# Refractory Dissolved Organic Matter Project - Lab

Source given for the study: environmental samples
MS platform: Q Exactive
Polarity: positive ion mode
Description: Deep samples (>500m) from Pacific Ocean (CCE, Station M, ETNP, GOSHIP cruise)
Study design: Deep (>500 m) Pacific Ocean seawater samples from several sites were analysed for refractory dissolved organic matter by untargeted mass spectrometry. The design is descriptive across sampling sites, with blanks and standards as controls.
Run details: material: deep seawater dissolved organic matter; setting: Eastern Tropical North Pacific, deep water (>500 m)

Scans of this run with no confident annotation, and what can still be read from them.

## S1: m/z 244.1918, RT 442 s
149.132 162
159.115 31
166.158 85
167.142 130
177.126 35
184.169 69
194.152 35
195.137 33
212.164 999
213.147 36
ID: Fragments with one fitting formula: 167.142 C11H19O+, 166.158 C11H20N+. No confident formula. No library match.

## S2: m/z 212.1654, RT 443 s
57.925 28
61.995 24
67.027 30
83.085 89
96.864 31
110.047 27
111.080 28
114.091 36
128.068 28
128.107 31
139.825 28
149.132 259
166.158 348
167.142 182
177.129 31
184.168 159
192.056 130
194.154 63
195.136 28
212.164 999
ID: Neutral losses: H2O to 194.154. Fragments with one fitting formula: 166.158 C11H20N+, 149.132 C11H17+, 114.091 C6H12NO+, 111.080 C7H11O+, 83.085 C6H11+. No confident formula. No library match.

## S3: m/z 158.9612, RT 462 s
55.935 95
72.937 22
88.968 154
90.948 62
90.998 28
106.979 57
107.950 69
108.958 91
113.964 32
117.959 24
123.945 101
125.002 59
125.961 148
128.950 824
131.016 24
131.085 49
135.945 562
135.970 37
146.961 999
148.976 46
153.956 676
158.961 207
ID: Likely inorganic or metal-containing ion.

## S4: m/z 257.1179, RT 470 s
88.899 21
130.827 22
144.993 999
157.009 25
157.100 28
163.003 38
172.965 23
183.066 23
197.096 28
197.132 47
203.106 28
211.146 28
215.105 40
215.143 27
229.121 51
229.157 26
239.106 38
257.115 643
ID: Likely calcium adduct ion: CaC13H22ONa+.

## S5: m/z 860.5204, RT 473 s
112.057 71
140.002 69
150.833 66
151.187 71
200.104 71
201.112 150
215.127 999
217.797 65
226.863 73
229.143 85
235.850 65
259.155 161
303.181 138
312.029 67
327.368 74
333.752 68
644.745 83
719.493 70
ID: Likely formula C40H74O18 ([M+NH4]+, ion C40H78NO18+). A better scan would help confirm this.
Assigned peaks: 719.493 C38H71O12+ (C2H7NO6 lost); 303.181 C18H25NO3+•; 259.155 C16H21NO2+•; 229.143 C12H21O4+; 215.127 C11H19O4+; 201.112 C10H17O4+
Ranked candidates for C40H74O18 [M+NH4]+: O=C(O)CCCCCCCC(=O)OCCOCCOCCOCCOCCOCCOCCOCCOCCOCCOCCOC(=O)CCCCCCCC(=O)O (in silico) (0.12); not listed (0.88)

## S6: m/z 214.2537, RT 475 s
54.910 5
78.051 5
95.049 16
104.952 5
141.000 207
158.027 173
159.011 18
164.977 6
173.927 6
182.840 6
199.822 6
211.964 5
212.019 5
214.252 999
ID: Ion formula probably C14H32N+.

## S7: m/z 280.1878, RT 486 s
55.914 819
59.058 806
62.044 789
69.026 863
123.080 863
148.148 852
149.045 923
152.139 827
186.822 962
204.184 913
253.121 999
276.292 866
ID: Ion formula C14H27NNaO3+; adduct and structure open. This ion alone may not settle the call. Some main peaks are unassigned, so the spectrum may be mixed.

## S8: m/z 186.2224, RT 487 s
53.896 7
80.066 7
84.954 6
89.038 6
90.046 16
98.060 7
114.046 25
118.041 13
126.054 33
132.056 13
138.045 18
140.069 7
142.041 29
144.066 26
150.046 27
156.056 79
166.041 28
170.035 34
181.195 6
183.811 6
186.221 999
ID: No confident formula. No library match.

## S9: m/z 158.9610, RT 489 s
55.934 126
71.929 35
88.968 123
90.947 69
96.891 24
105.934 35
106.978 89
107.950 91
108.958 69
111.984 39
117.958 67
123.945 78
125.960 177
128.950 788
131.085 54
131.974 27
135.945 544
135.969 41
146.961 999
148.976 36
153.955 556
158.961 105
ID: Likely inorganic or metal-containing ion.

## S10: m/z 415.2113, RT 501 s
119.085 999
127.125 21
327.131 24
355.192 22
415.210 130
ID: Ion formula C24H31O6+; adduct and structure open. A better scan would help confirm this.
Assigned peaks: 415.210 C24H31O6+ (precursor); 119.085 C9H11+
Ranked candidates for C24H30O6 [M+H]+: Eplerenone, COC(=O)C1CC2=CC(=O)CCC2(C)C23OC2CC2(C)C(CCC24CCC(=O)O4)C13 (0.23); COC(=O)C1C=C2CC(=O)CCC2(C)C2C(=O)CC3(C)C(CCC34CCC(=O)O4)C12 (0.07); COC(=O)C1CC2=CC(=O)CCC2(C)C2C(=O)CC3(C)C(CCC34CCC(=O)O4)C12 (0.04); not listed (0.66)

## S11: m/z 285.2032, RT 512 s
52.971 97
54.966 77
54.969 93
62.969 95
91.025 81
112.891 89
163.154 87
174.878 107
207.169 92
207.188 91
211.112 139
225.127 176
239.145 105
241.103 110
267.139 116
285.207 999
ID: Ion formula C14H30NaO4+; adduct and structure open. This ion alone may not settle the call.

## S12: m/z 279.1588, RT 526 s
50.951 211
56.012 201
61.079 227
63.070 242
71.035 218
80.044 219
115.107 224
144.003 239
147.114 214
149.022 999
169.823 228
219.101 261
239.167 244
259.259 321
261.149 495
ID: Likely formula C16H22O4 ([M+H]+, ion C16H23O4+).

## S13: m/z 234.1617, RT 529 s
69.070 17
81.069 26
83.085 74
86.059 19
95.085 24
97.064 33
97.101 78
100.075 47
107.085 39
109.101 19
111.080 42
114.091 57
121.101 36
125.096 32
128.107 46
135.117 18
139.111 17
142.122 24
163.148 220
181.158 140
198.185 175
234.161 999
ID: Ion formula probably C12H25ClNO+.
Assigned peaks: 234.161 C12H25ClNO+ (precursor); 198.185 C12H24NO+ (HCl lost); 142.122 C8H16NO+ (C4H9Cl lost); 128.107 C7H14NO+ (C5H11Cl lost); 125.096 C8H13O+ (C4H12ClN lost); 121.101 C9H13+ (C3H12ClNO lost); 114.091 C6H12NO+ (C6H13Cl lost); 111.080 C7H11O+ (C5H14ClN lost); 109.101 C8H13+ (C4H12ClNO lost); 107.085 C8H11+ (C4H14ClNO lost); 100.075 C5H10NO+ (C7H15Cl lost); 97.101 C7H13+ (C5H12ClNO lost); 97.064 C6H9O+ (C6H16ClN lost); 95.085 C7H11+ (C5H14ClNO lost); 86.059 C4H8NO+ (C8H17Cl lost); 83.085 C6H11+ (C6H14ClNO lost); 81.069 C6H9+ (C6H16ClNO lost); 69.070 C5H9+ (C7H16ClNO lost)

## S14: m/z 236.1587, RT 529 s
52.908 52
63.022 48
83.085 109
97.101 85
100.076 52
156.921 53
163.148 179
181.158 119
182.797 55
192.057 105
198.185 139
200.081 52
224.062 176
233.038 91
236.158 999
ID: Ion formula probably C12H25ClNO+. The selected precursor is its M+2 isotope peak.

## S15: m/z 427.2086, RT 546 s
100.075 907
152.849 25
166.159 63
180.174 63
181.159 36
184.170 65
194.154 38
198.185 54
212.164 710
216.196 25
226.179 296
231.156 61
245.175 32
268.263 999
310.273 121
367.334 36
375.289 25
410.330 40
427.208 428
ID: Fragments with one fitting formula: 166.159 C11H20N+, 100.075 C5H10NO+. No confident formula. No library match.

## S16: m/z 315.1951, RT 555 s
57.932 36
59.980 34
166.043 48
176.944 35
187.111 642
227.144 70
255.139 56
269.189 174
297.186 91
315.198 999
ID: Neutral losses: CH2O2 to 269.189. Ranked ion formulas (unconfirmed): C20H27O3+, score 0.94. Assuming C20H27O3+: peaks explained: 269.189 C19H25O+, 187.111 C13H15O+. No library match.

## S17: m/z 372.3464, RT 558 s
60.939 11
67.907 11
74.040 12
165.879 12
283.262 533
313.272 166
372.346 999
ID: Ion formula probably C22H46NO3+.
Assigned peaks: 372.346 C22H46NO3+ (precursor); 313.272 C19H37O3+ (C3H9N lost); 283.262 C18H35O2+ (C4H11NO lost)

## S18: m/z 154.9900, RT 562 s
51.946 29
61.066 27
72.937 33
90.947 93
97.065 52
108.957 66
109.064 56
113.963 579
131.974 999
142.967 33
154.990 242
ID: Likely inorganic or metal-containing ion.

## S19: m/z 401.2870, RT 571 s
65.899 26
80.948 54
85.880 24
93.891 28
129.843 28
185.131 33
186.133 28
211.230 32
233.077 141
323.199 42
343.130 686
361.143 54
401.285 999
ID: Ion formula probably C20H42NaO6+. This ion alone may not settle the call.

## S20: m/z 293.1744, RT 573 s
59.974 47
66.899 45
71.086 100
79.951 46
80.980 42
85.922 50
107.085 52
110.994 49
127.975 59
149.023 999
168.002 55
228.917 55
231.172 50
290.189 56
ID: Ion formula probably C17H25O4+.
Assigned peaks: 149.023 C8H5O3+ (C9H20O lost); 107.085 C8H11+ (C9H14O4 lost); 71.086 C5H11+
Ranked candidates for C17H24O4 [M+H]+: monoisononyl phthalate, CC(C)CCCCCCOC(=O)c1ccccc1C(=O)O (0.17); 2-(6-methyloctoxycarbonyl)benzoic acid, CCC(C)CCCCCOC(=O)c1ccccc1C(=O)O (0.06); 2-nonoxycarbonylbenzoic acid, CCCCCCCCCOC(=O)c1ccccc1C(=O)O (0.05); 2-(4-methyloctoxycarbonyl)benzoic acid, CCCCC(C)CCCOC(=O)c1ccccc1C(=O)O (0.03); not listed (0.69)

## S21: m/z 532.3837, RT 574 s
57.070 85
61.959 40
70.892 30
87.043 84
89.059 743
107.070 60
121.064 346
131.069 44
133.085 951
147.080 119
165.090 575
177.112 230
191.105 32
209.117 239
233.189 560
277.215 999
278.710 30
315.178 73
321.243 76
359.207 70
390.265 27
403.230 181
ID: Likely CC(C)(C)CC(C)(C)c1ccc(OCCOCCOCCOCCOCCOCCOCCO)cc1 (C28H50O8, [M+NH4]+). Class: Benzene and substituted derivatives.
Assigned peaks: 403.230 C20H35O8+ from *c1ccc(OCCOCCOCCOCCOCCOCCOCCO)cc1; 315.178 C16H27O6+; 277.215 C18H29O2+ from *CCOCCOc1ccc(C(C)(C)CC(C)(C)C)cc1; 233.189 C16H25O+ from *CCOc1ccc(C(C)(C)CC(C)(C)C)cc1; 209.117 C12H17O3+; 165.090 C10H13O2+; 147.080 C10H11O+; 131.069 C6H11O3+; 121.064 C8H9O+; 107.070 C4H11O3+ from *OCCOCCO; 87.043 C4H7O2+; 57.070 C4H9+ from *C(C)(C)C
Ranked candidates for C28H50O8 [M+NH4]+: CC(C)(C)CC(C)(C)c1ccc(OCCOCCOCCOCCOCCOCCOCCO)cc1 (0.73); not listed (0.27)

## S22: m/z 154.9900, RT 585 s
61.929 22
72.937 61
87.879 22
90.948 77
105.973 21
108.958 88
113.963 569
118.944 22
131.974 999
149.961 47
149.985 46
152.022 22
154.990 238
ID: Likely inorganic or metal-containing ion.
